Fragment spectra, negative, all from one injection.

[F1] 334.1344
**LARGE [40-100%]** 146.0457 [C5H8NO4-] / 334.1336 [C14H24NO6S- (precursor)]
**MEDIUM [10-40%]** 102.0559 [C4H8NO2-] / 113.0241 [C5H5O3-] / 128.0352 [C5H6NO3-] / 139.1125 [C9H15O-] / 141.0919 [C8H13O2-] / 171.1026 [C9H15O3-] / 205.0907 [C9H17O3S-] / 226.1447 [C12H20NO3-] / 252.1235 [C13H18NO4- (loss of CH6O2S)] / 270.1351 [C13H20NO5- (loss of CH4OS)]
**SMALL [0-10%]** 85.0292 [C4H5O2-] / 174.9556
Identity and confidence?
Ion C14H24NO6S-, likely [M-H]- of C14H25NO6S; structure open. Collision energy 30.

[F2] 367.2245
**LARGE [40-100%]** 367.2238 [C19H31N2O5- (precursor)]
**MEDIUM [10-40%]** 267.1350 [C13H19N2O4-]
**SMALL [0-10%]** 99.0084 [C4H3O3-] / 113.0240 [C5H5O3-] / 175.0245 / 191.0710 [C11H11O3-]
Best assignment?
Tentative composition C19H31N2O5-. A better scan would help confirm this. Collision energy 20.

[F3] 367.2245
**LARGE [40-100%]** 267.1350 [C13H19N2O4-] / 367.2238 [C19H31N2O5- (precursor)]
**MEDIUM [10-40%]** 99.0084 [C4H3O3-]
**SMALL [0-10%]** 113.0240 [C5H5O3-]
What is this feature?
Tentative composition C19H31N2O5-. A better scan would help confirm this. Collision energy 25.

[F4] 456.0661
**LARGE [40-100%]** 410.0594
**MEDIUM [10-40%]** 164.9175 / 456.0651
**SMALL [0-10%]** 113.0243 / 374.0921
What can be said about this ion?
Precursor loses CH2O2 to 410.0594. Low-mass fragments fit 113.0243 C5H5O3-. Collision energy 25.

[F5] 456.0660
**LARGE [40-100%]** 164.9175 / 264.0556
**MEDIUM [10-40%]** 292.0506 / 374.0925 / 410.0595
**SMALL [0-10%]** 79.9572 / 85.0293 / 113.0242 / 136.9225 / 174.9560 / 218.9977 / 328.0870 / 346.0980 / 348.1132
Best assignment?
Precursor loses CH2O2 to 410.0595. Low-mass fragments fit 113.0242 C5H5O3-. Collision energy 40.

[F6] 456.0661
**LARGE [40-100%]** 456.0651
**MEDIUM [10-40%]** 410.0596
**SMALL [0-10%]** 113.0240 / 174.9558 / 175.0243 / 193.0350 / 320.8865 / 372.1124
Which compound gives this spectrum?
Precursor loses CH2O2 to 410.0596. Low-mass fragments fit 113.0240 C5H5O3-. Commonly read as 113.0240 (hexuronic acid or hexose fragment), though other structures fit. Collision energy 15.

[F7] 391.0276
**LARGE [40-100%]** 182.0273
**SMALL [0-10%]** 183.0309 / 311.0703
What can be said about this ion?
Tentative formulas, best first: C13H15N2O8S2- (100% of fragment height). The first would be C13H16N2O8S2 as [M-H]-. Under C13H15N2O8S2-: main product ions: 311.0703 C13H15N2O5S-, 182.0273 C8H8NO2S-. Collision energy 25.

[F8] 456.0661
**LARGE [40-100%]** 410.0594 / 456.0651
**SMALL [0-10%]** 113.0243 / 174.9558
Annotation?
Precursor loses CH2O2 to 410.0594. Low-mass fragments fit 113.0243 C5H5O3-. Collision energy 20.

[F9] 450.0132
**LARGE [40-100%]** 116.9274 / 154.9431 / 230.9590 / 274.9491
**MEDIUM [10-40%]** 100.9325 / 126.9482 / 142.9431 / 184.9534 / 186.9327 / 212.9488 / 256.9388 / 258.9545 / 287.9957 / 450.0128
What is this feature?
Reads as inorganic or metal-containing ion. Collision energy 25.

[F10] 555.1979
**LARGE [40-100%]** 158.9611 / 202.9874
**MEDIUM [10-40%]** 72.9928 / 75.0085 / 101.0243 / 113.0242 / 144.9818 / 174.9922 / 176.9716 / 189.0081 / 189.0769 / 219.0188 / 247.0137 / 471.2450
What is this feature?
Low-mass fragments fit 113.0242 C5H5O3-, 101.0243 C4H5O3-, 75.0085 C2H3O3-, 72.9928 C2HO3-. Tentative formulas, best first: C19H39O16S- (93% of fragment height). Collision energy 40.

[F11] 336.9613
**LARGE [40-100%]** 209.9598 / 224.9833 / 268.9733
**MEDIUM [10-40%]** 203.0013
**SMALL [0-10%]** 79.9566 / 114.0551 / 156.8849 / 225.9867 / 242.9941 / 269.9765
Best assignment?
Reads as inorganic or metal-containing ion. Collision energy 30.

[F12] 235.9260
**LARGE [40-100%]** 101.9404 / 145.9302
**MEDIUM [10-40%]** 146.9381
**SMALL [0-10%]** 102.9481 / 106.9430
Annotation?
Reads as inorganic or metal-containing ion. Collision energy 25.

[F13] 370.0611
**LARGE [40-100%]** 218.0824 [C12H12NO3-] / 290.1036 [C15H16NO5- (loss of SO3)]
**MEDIUM [10-40%]** 203.0588 [C11H9NO3-•] / 370.0607 [C15H16NO8S- (precursor)]
**SMALL [0-10%]** 79.9572 / 220.0650
What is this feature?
Ion C15H16NO8S-, likely [M-H]- of C15H17NO8S; structure open. Collision energy 30.

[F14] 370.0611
**LARGE [40-100%]** 290.1036 [C15H16NO5- (loss of SO3)] / 370.0605 [C15H16NO8S- (precursor)]
**SMALL [0-10%]** 218.0823 [C12H12NO3-]
Best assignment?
Ion C15H16NO8S-, likely [M-H]- of C15H17NO8S; structure open. Collision energy 20.

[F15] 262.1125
**LARGE [40-100%]** 133.0691 [C6H13OS-] / 262.1118 [C11H20NO4S- (precursor)]
**SMALL [0-10%]** 147.9211 / 149.9368 / 193.9267
Identity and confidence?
Tentative composition C11H20NO4S-. Collision energy 10.
Ranked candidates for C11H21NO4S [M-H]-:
- 2-acetamido-3-(6-hydroxyhexylsulfanyl)propanoic acid, CC(=O)NC(CSCCCCCCO)C(=O)O: 0.16
- none of these: 0.84

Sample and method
Organism listed for the study: Homo sapiens
Title: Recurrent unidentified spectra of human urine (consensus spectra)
